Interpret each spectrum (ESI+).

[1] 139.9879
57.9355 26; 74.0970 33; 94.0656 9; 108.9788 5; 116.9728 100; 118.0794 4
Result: Likely inorganic or metal-containing ion. Elutes at 303 s.

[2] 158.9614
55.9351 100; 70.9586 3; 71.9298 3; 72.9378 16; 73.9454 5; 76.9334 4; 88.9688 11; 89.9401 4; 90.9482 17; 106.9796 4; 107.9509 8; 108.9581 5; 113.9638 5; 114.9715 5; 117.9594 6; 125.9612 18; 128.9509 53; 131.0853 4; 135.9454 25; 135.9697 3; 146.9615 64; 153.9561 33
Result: Likely inorganic or metal-containing ion. Elutes at 305 s.

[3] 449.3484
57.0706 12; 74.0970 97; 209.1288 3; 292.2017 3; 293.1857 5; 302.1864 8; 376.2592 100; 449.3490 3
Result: Tentative formulas, best first: C25H45N4O3+ 0.57. If right, neutral C25H44N4O3, [M+H]+. Assuming C25H45N4O3+: main product ions: 376.2592 C21H34N3O3+, 74.0970 C4H12N+, 57.0706 C4H9+. Elutes at 296 s.

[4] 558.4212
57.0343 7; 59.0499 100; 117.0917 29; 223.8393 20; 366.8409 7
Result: Tentative composition C27H60NO10+. Elutes at 257 s.
Peaks:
- 117.0917 C6H13O2+
- 59.0499 C3H7O+
- 57.0343 C3H5O+
Candidates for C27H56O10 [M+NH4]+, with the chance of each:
- PPG (9), CC(O)COC(C)COC(C)COC(C)COC(C)COC(C)COC(C)COC(C)COC(C)CO: 0.35
- not listed: 0.65

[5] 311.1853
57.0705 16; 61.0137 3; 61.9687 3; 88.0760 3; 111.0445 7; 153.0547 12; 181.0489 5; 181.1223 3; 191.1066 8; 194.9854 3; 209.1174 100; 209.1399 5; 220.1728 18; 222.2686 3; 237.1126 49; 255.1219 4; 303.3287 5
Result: C17H27O5+; most likely C17H26O5 as [M+H]+. No structure assigned. Elutes at 286 s.
Peaks:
- 237.1126 C13H17O4+ (loss of C4H10O)
- 209.1399 C9H21O5+
- 209.1174 C12H17O3+
- 191.1066 C12H15O2+
- 153.0547 C8H9O3+
- 111.0445 C6H7O2+
- 57.0705 C4H9+

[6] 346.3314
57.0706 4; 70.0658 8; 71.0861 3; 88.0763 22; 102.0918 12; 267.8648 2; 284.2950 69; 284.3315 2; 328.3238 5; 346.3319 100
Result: Tentatively 2-[2-(2-hydroxyethoxy)ethyl-tetradecylamino]ethanol, CCCCCCCCCCCCCCN(CCO)CCOCCO or a related isomer (C20H43NO3, [M+H]+). Elutes at 276 s.
Peaks:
- 346.3319 precursor
- 284.2950 C18H38NO+ (loss of C2H6O2)
- 102.0918 C5H12NO+
- 88.0763 C4H10NO+
- 71.0861 C5H11+
- 70.0658 C4H8N+
- 57.0706 C4H9+
Candidates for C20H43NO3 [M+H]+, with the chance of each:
- 2-[2-(2-hydroxyethoxy)ethyl-tetradecylamino]ethanol, CCCCCCCCCCCCCCN(CCO)CCOCCO: 0.54
- not listed: 0.46

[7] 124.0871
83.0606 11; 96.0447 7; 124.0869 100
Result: Ion formula C6H10N3+; adduct and structure open. A better scan would help confirm this. Elutes at 268 s.
Peaks:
- 124.0869 precursor
- 83.0606 C4H7N2+ (loss of C2H3N)

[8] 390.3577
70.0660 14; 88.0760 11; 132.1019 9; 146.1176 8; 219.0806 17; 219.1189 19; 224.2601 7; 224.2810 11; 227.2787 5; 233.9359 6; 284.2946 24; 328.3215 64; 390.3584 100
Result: Tentatively CCCCCCCCCCCCCCN(CCOCCO)CCOCCO or a related isomer (C22H47NO4, [M+H]+). Elutes at 278 s.
Peaks:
- 390.3584 precursor
- 328.3215 C20H42NO2+ (loss of C2H6O2)
- 146.1176 C7H16NO2+
- 132.1019 C6H14NO2+
- 88.0760 C4H10NO+
- 70.0660 C4H8N+
Candidates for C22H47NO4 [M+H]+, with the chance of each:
- CCCCCCCCCCCCCCN(CCOCCO)CCOCCO: 0.58
- not listed: 0.42

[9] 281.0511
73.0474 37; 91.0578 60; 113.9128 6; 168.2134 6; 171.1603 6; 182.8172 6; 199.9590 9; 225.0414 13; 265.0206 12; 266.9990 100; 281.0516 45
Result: Likely siloxane background ion. Elutes at 284 s.

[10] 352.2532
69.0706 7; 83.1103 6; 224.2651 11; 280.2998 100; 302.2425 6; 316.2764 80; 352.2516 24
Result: Precursor loses HCl to 316.2764. Small ions: 69.0706 C5H9+. Elutes at 305 s.

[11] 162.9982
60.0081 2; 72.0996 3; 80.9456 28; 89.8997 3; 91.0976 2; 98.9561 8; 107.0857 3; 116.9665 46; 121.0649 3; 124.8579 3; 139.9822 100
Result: Likely inorganic or metal-containing ion. Elutes at 283 s.

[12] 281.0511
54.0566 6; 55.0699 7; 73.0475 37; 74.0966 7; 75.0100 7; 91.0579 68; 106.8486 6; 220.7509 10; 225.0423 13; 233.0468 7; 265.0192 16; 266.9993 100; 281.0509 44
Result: Likely siloxane background ion. Elutes at 263 s.

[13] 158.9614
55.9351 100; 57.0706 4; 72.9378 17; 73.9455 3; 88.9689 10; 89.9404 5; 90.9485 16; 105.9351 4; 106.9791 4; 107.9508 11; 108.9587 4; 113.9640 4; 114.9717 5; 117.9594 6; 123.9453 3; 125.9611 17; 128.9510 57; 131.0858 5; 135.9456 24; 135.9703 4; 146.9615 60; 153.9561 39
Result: Likely inorganic or metal-containing ion. Elutes at 280 s.

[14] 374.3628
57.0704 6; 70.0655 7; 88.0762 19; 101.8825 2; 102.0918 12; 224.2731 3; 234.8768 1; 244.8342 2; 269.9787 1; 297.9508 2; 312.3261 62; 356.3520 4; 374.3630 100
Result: Tentatively 2-[hexadecyl-[2-(2-hydroxyethoxy)ethyl]amino]ethanol, CCCCCCCCCCCCCCCCN(CCO)CCOCCO or a related isomer (C22H47NO3, [M+H]+). Elutes at 304 s.
Peaks:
- 374.3630 precursor
- 312.3261 C20H42NO+ (loss of C2H6O2)
- 102.0918 C5H12NO+
- 88.0762 C4H10NO+
- 70.0655 C4H8N+
- 57.0704 C4H9+
Candidates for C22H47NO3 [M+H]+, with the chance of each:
- 2-[hexadecyl-[2-(2-hydroxyethoxy)ethyl]amino]ethanol, CCCCCCCCCCCCCCCCN(CCO)CCOCCO: 0.60
- not listed: 0.40

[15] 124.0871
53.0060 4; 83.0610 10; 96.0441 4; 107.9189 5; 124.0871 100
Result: Ion formula C6H10N3+; adduct and structure open. Elutes at 289 s.

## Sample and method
Organisms in the study include: Botrytis cinerea, Bacillus subtilis
MS platform: Q Exactive HF
Method: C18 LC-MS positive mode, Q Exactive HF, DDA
Project: Botrytis-Bacillus - Interaction
Tags: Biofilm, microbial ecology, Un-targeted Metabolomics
